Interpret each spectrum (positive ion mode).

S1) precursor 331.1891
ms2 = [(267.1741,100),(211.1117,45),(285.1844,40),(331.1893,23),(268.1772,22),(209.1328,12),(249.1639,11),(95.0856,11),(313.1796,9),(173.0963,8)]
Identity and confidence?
[M+H]+ of C20H26O4; a weak lead is 15-Hydroxy-7-oxodehydroabietic acid, CC(C)(O)c1ccc2c(c1)C(=O)CC1C(C)(C(=O)O)CCCC21C or something close to it. Likely class: Prenol lipids. Estimated probability 0.66. RT 3.3 min.
Annotated peaks: 331.1893 C20H27O4+ (precursor); 313.1796 C20H25O3+ loss of H2O; 285.1844 C19H25O2+ loss of CH2O2; 267.1741 C19H23O+ loss of CH2O2 + H2O; 249.1639 C19H21+ loss of CH6O4; 211.1117 C15H15O+; 209.1328 C16H17+; 173.0963 C12H13O+; 95.0856 C7H11+
Candidates for C20H26O4 [M+H]+, with the chance of each: 15-Hydroxy-7-oxodehydroabietic acid, CC(C)(O)c1ccc2c(c1)C(=O)CC1C(C)(C(=O)O)CCCC21C: 24%; C=C(CO)c1ccc2c(c1)C(O)CC1C(C)(C(=O)O)CCCC21C: 12%; other: 64%

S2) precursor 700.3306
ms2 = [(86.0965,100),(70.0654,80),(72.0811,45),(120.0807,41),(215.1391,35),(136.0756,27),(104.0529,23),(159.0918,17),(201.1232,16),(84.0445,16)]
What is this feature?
By mass alone: 159.0918 C10H11N2+, 86.0965 C5H12N+, 84.0445 C4H6NO+, 72.0811 C4H10N+, 70.0654 C4H8N+. RT 3.2 min.

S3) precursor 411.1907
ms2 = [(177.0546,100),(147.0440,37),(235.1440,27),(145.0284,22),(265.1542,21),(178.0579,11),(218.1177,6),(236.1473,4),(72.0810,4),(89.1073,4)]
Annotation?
[M+H]+ of C23H26N2O5, probably COc1cc(C=CC(=O)NCCCCNC(=O)C=Cc2ccc(O)cc2)ccc1O. Likely class: Cinnamic acids and derivatives. Estimated probability 0.72. RT 3.1 min.
Annotated peaks: 265.1542 C14H21N2O3+; 235.1440 C13H19N2O2+ (*NCCCCNC(=O)C=Cc1ccc(O)cc1); 218.1177 C13H16NO2+ (*CCCCNC(=O)C=Cc1ccc(O)cc1); 177.0546 C10H9O3+ feruloyl acylium; 147.0440 C9H7O2+ coumaroyl acylium; 145.0284 C9H5O2+
Candidates for C23H26N2O5 [M+H]+, with the chance of each: COc1cc(C=CC(=O)NCCCCNC(=O)C=Cc2ccc(O)cc2)ccc1O: 72%; Coumaroyl feruloylputrescine, COc1cc(C=CC(=O)N(CCCCN)C(=O)C=Cc2ccc(O)cc2)ccc1O: 4%; other: 24%

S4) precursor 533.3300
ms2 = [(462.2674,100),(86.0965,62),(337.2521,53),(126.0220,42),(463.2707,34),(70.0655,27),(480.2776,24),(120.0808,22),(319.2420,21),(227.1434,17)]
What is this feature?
Ion formula probably C26H46N4NaO6+. This ion alone may not settle the call. Estimated probability 0.51. RT 3.1 min.
Annotated peaks: 462.2674 C23H39N2NaO6+•; 319.2420 C24H31+; 227.1434 C16H19O+; 86.0965 C5H12N+; 70.0655 C4H8N+

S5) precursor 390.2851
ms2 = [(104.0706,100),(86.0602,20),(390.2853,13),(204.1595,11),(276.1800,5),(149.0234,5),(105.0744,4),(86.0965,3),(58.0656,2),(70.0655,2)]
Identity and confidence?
Ion formula probably C20H40NO6+. This spectrum alone may not be enough to confirm it. Estimated probability 0.57. RT 3.2 min.
Annotated peaks: 390.2853 C20H40NO6+ (precursor); 276.1800 C13H26NO5+; 204.1595 C10H22NO3+; 149.0234 C8H5O3+

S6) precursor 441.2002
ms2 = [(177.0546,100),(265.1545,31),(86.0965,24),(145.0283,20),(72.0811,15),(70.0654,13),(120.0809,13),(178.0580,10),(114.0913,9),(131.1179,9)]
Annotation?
[M+H]+ of C24H28N2O6, probably Diferuloyl putrescine, COc1cc(C=CC(=O)NCCCCNC(=O)C=Cc2ccc(O)c(OC)c2)ccc1O. Likely class: Cinnamic acids and derivatives. Estimated probability 0.88. RT 3.1 min.
Annotated peaks: 265.1545 C14H21N2O3+ (*NCCCCNC(=O)C=Cc1ccc(O)c(OC)c1); 177.0546 C10H9O3+ feruloyl acylium; 145.0283 C9H5O2+; 131.1179 C6H15N2O+; 114.0913 C6H12NO+; 86.0965 C5H12N+; 72.0811 C4H10N+; 70.0654 C4H8N+
Candidates for C24H28N2O6 [M+H]+, with the chance of each: Diferuloyl putrescine, COc1cc(C=CC(=O)NCCCCNC(=O)C=Cc2ccc(O)c(OC)c2)ccc1O: 88%; other: 12%

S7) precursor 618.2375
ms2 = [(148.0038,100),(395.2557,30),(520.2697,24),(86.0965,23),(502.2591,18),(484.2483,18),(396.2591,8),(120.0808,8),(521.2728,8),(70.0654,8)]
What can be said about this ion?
[M+Na]+ of C26H45NO10S2; a weak lead is 3-Sulfocholyltaurine, CC(CCC(=O)NCCS(=O)(=O)O)C1CCC2C3C(O)CC4CC(OS(=O)(=O)O)CCC4(C)C3CC(O)C12C or something close to it. Likely class: Steroids and steroid derivatives. Estimated probability 0.51. RT 3.0 min.
Annotated peaks: 520.2697 C26H43NNaO6S+ loss of H2O4S; 86.0965 C5H12N+; 70.0654 C4H8N+
Candidates for C26H45NO10S2 [M+Na]+, with the chance of each: 3-Sulfocholyltaurine, CC(CCC(=O)NCCS(=O)(=O)O)C1CCC2C3C(O)CC4CC(OS(=O)(=O)O)CCC4(C)C3CC(O)C12C: 14%; CC(CCC(=O)NCCS(=O)(=O)O)C1CCC2C3C(OS(=O)(=O)O)CC4CC(O)CCC4(C)C3CC(O)C12C: 9%; CC(CCC(=O)NCCS(=O)(=O)O)C1CCC2C3C(OS(=O)(=O)O)C(O)C4CC(O)CCC4(C)C3CCC12C: 7%; other: 70%

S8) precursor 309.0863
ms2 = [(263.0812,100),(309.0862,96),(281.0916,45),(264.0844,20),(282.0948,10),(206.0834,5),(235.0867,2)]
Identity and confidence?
[M+H]+ of C17H12N2O4, probably Flazin, O=C(O)c1cc2c([nH]c3ccccc32)c(-c2ccc(CO)o2)n1. Estimated probability 0.75. RT 3.2 min.
Annotated peaks: 309.0862 C17H13N2O4+ (precursor); 281.0916 C16H13N2O3+ loss of CO; 263.0812 C16H11N2O2+ loss of CH2O2
Candidates for C17H12N2O4 [M+H]+, with the chance of each: Flazin, O=C(O)c1cc2c([nH]c3ccccc32)c(-c2ccc(CO)o2)n1: 75%; other: 25%

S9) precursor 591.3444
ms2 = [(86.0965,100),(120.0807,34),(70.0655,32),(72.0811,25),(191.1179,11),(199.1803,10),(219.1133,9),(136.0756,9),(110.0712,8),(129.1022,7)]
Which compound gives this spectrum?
By mass alone: 86.0965 C5H12N+, 72.0811 C4H10N+, 70.0655 C4H8N+. RT 3.0 min.

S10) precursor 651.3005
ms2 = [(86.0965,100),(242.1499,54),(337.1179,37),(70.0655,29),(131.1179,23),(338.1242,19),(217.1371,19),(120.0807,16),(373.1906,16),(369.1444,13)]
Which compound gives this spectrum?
Ion formula probably C34H43N4O9+. A better scan would help confirm this. Estimated probability 0.58. RT 3.2 min.
Annotated peaks: 373.1906 C24H25N2O2+; 369.1444 C20H21N2O5+; 338.1242 C16H20NO7+; 337.1179 C19H17N2O4+; 242.1499 C11H20N3O3+; 131.1179 C6H15N2O+; 86.0965 C5H12N+; 70.0655 C4H8N+

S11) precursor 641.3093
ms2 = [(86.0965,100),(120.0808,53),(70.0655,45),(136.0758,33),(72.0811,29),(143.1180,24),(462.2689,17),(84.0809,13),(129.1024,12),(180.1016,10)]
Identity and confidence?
By mass alone: 86.0965 C5H12N+, 84.0809 C5H10N+, 72.0811 C4H10N+, 70.0655 C4H8N+. RT 3.0 min.

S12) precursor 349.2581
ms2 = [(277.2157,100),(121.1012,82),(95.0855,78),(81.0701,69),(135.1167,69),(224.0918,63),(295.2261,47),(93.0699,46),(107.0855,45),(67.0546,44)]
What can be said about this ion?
Mass differences fit 3 H2O to 295.2261. By mass alone: 135.1167 C10H15+, 121.1012 C9H13+, 107.0855 C8H11+, 95.0855 C7H11+, 93.0699 C7H9+, 81.0701 C6H9+, 67.0546 C5H7+. RT 3.1 min.

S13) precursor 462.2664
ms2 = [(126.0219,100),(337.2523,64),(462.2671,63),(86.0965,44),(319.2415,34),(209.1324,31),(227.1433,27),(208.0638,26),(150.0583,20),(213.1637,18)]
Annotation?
Ion formula probably C26H40NO4S+. Estimated probability 0.64. RT 3.0 min.
Annotated peaks: 462.2671 C26H40NO4S+ (precursor); 337.2523 C24H33O+; 319.2415 C24H31+; 227.1433 C16H19O+; 213.1637 C16H21+; 209.1324 C16H17+; 208.0638 C7H14NO4S+; 150.0583 C5H12NO2S+; 126.0219 C2H8NO3S+; 86.0965 C5H12N+

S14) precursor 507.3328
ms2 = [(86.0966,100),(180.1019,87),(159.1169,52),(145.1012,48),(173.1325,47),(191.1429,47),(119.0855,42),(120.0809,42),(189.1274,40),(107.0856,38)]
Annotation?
By mass alone: 173.1325 C13H17+, 159.1169 C12H15+, 145.1012 C11H13+, 119.0855 C9H11+, 107.0856 C8H11+, 86.0966 C5H12N+. Candidate ion formulas, none certain: C30H43N4O3+, score 0.32. RT 3.3 min.

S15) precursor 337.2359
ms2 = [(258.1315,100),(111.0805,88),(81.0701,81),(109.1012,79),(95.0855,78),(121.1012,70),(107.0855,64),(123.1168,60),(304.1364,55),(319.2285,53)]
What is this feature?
By mass alone: 123.1168 C9H15+, 121.1012 C9H13+, 109.1012 C8H13+, 107.0855 C8H11+, 95.0855 C7H11+, 81.0701 C6H9+. RT 3.0 min.

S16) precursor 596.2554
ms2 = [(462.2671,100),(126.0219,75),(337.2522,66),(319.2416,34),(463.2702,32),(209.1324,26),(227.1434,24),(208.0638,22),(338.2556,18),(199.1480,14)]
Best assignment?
[M+H]+ of C26H45NO10S2; a weak lead is 3-Sulfocholyltaurine, CC(CCC(=O)NCCS(=O)(=O)O)C1CCC2C3C(O)CC4CC(OS(=O)(=O)O)CCC4(C)C3CC(O)C12C or something close to it. Likely class: Steroids and steroid derivatives. Estimated probability 0.52. RT 3.0 min.
Annotated peaks: 462.2671 C22H40NO9+; 337.2522 C24H33O+; 319.2416 C24H31+; 227.1434 C16H19O+; 209.1324 C16H17+; 208.0638 C7H14NO4S+; 199.1480 C15H19+; 126.0219 C2H8NO3S+
Candidates for C26H45NO10S2 [M+H]+, with the chance of each: 3-Sulfocholyltaurine, CC(CCC(=O)NCCS(=O)(=O)O)C1CCC2C3C(O)CC4CC(OS(=O)(=O)O)CCC4(C)C3CC(O)C12C: 40%; CC(CCC(=O)NCCS(=O)(=O)O)C1CCC2C3C(OS(=O)(=O)O)CC4CC(O)CCC4(C)C3CC(O)C12C: 13%; CC(CCC(=O)NCCS(=O)(=O)O)C1CCC2C3C(OS(=O)(=O)O)C(O)C4CC(O)CCC4(C)C3CCC12C: 6%; other: 41%

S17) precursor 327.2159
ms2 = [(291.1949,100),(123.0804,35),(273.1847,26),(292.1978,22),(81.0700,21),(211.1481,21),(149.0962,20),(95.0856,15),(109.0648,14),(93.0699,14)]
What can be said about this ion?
Mass differences fit 2 H2O to 291.1949, 3 H2O to 273.1847. By mass alone: 95.0856 C7H11+, 93.0699 C7H9+, 81.0700 C6H9+. RT 3.1 min.

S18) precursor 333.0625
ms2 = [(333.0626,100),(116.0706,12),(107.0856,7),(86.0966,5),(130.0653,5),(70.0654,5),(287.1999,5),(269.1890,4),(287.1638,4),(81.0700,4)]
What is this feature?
[M+Na]+ of C12H14N4O4S, probably Sulfadimethoxine, COc1cc(NS(=O)(=O)c2ccc(N)cc2)nc(OC)n1. Likely class: Benzene and substituted derivatives. This ion alone may not settle the call. Estimated probability 0.74. RT 3.1 min.
Annotated peaks: 333.0626 C12H14N4NaO4S+ (precursor); 130.0653 C9H8N+; 116.0706 C5H10NO2+; 107.0856 C8H11+; 81.0700 C6H9+; 70.0654 C4H8N+

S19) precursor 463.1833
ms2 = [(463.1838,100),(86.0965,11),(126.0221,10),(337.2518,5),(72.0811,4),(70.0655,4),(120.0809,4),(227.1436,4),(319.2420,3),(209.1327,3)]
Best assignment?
[M+Na]+ of C24H28N2O6; best candidate, uncertain: Diferuloyl putrescine, COc1cc(C=CC(=O)NCCCCNC(=O)C=Cc2ccc(O)c(OC)c2)ccc1O. Estimated probability 0.60. RT 3.2 min.
Annotated peaks: 463.1838 C24H28N2NaO6+ (precursor); 227.1436 C16H19O+; 209.1327 C16H17+; 86.0965 C5H12N+; 72.0811 C4H10N+; 70.0655 C4H8N+
Candidates for C24H28N2O6 [M+Na]+, with the chance of each: Diferuloyl putrescine, COc1cc(C=CC(=O)NCCCCNC(=O)C=Cc2ccc(O)c(OC)c2)ccc1O: 60%; COc1ccc(C=CC(=O)NCCCCNC(=O)C=Cc2ccc(OC)c(O)c2)cc1O: 5%; other: 35%

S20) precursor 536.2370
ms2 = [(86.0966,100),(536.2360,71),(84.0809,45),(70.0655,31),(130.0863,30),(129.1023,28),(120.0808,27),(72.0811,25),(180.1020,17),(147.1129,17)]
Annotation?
By mass alone: 147.1129 C6H15N2O2+, 86.0966 C5H12N+, 84.0809 C5H10N+, 72.0811 C4H10N+, 70.0655 C4H8N+. RT 3.1 min.

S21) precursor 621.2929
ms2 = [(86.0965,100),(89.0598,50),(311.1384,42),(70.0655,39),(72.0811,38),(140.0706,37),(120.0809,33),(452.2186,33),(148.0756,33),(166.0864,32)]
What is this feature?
Likely formula C33H40N4O8 ([M+H]+, ion C33H41N4O8+). Likely class: Tetrapyrroles and derivatives. A better scan would help confirm this. Estimated probability 0.87. RT 3.2 min.
Annotated peaks: 452.2186 C25H30N3O5+; 311.1384 C18H19N2O3+; 166.0864 C9H12NO2+; 148.0756 C9H10NO+; 140.0706 C7H10NO2+; 86.0965 C5H12N+; 72.0811 C4H10N+; 70.0655 C4H8N+

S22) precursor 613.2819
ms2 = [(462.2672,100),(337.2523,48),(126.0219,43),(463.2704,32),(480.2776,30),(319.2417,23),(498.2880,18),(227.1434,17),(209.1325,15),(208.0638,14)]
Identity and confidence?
[M+NH4]+ of C26H45NO10S2; a weak lead is 3-Sulfocholyltaurine, CC(CCC(=O)NCCS(=O)(=O)O)C1CCC2C3C(O)CC4CC(OS(=O)(=O)O)CCC4(C)C3CC(O)C12C or something close to it. Likely class: Steroids and steroid derivatives. Estimated probability 0.52. RT 3.0 min.
Annotated peaks: 480.2776 C22H42NO10+; 462.2672 C22H40NO9+; 227.1434 C16H19O+; 208.0638 C7H14NO4S+; 126.0219 C2H8NO3S+
Candidates for C26H45NO10S2 [M+NH4]+, with the chance of each: 3-Sulfocholyltaurine, CC(CCC(=O)NCCS(=O)(=O)O)C1CCC2C3C(O)CC4CC(OS(=O)(=O)O)CCC4(C)C3CC(O)C12C: 28%; CC(CCC(=O)NCCS(=O)(=O)O)C1CCC2C3C(OS(=O)(=O)O)CC4CC(O)CCC4(C)C3CC(O)C12C: 14%; CC(CCC(=O)NCCS(=O)(=O)O)C1CCC2C3C(O)CC4CC(O)CCC4(C)C3CC(OS(=O)(=O)O)C12C (in silico): 3%; other: 55%

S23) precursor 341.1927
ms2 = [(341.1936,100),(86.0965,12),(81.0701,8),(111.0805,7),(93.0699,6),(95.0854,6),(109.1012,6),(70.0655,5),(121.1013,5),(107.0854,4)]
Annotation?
By mass alone: 121.1013 C9H13+, 109.1012 C8H13+, 107.0854 C8H11+, 95.0854 C7H11+, 93.0699 C7H9+, 86.0965 C5H12N+, 81.0701 C6H9+, 70.0655 C4H8N+. RT 3.2 min.

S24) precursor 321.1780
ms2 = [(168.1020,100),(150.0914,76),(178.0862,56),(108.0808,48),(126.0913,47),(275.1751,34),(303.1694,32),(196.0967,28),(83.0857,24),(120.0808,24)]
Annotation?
By mass alone: 108.0808 C7H10N+, 83.0857 C6H11+. Candidate ion formulas, none certain: C15H26N2NaO4+, score 0.12. RT 3.1 min.

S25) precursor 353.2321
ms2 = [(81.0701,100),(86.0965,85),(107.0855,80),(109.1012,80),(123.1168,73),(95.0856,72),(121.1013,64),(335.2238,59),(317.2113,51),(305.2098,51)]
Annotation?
Mass differences fit 2 H2O to 317.2113. By mass alone: 123.1168 C9H15+, 121.1013 C9H13+, 109.1012 C8H13+, 107.0855 C8H11+, 95.0856 C7H11+, 86.0965 C5H12N+, 81.0701 C6H9+. RT 3.2 min.

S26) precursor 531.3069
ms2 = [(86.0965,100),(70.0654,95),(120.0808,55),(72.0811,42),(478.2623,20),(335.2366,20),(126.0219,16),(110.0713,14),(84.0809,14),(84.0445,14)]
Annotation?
By mass alone: 86.0965 C5H12N+, 84.0809 C5H10N+, 84.0445 C4H6NO+, 72.0811 C4H10N+, 70.0654 C4H8N+. RT 3.0 min.

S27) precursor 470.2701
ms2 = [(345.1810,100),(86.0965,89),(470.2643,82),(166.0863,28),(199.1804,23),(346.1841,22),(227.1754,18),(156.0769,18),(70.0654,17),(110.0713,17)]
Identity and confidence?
By mass alone: 86.0965 C5H12N+, 70.0654 C4H8N+. RT 3.1 min.

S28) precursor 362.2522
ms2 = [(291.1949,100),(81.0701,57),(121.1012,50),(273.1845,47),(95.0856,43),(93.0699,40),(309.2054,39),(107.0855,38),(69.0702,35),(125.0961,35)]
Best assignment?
Ion formula C18H36NO6+; adduct and structure open. A better scan would help confirm this. Estimated probability 0.97. RT 3.0 min.
Annotated peaks: 309.2054 C18H29O4+ loss of 2 H2O + NH3; 291.1949 C18H27O3+ loss of H9NO3; 273.1845 C18H25O2+ loss of H11NO4; 125.0961 C8H13O+; 121.1012 C9H13+; 107.0855 C8H11+; 95.0856 C7H11+; 93.0699 C7H9+; 81.0701 C6H9+; 69.0702 C5H9+

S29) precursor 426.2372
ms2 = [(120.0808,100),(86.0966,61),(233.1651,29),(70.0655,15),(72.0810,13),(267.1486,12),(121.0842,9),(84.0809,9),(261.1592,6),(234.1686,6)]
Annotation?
[M+H]+ of C24H31N3O4; a weak lead is Leu-Phe-Phe, CC(C)CC(N)C(=O)NC(Cc1ccccc1)C(=O)NC(Cc1ccccc1)C(=O)O or something close to it. Likely class: Polypeptides. Estimated probability 0.52. RT 3.0 min.
Annotated peaks: 267.1486 C17H19N2O+; 261.1592 C15H21N2O2+; 233.1651 C14H21N2O+; 86.0966 C5H12N+; 84.0809 C5H10N+; 72.0810 C4H10N+; 70.0655 C4H8N+
Candidates for C24H31N3O4 [M+H]+, with the chance of each: Phe-Leu-Phe, CC(C)CC(NC(=O)C(N)Cc1ccccc1)C(=O)NC(Cc1ccccc1)C(=O)O: 25%; Leu-Phe-Phe, CC(C)CC(N)C(=O)NC(Cc1ccccc1)C(=O)NC(Cc1ccccc1)C(=O)O: 14%; Phe-Phe-Leu, CC(C)CC(NC(=O)C(Cc1ccccc1)NC(=O)C(N)Cc1ccccc1)C(=O)O: 4%; Phe-Ile-Phe, CCC(C)C(NC(=O)C(N)Cc1ccccc1)C(=O)NC(Cc1ccccc1)C(=O)O: 3%; other: 54%

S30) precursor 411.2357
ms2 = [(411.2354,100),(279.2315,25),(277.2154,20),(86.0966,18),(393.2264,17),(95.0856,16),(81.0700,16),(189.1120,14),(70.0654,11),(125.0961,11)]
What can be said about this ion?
Mass differences fit H2O to 393.2264. By mass alone: 95.0856 C7H11+, 86.0966 C5H12N+, 81.0700 C6H9+, 70.0654 C4H8N+. RT 3.2 min.

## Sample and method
Species: Mus musculus
Acquired on: Q Exactive
Study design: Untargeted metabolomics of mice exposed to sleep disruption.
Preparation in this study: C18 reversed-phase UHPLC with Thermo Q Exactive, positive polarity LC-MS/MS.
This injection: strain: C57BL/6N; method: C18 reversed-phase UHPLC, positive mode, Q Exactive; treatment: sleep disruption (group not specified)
Study: ONR MouseStudy
MassIVE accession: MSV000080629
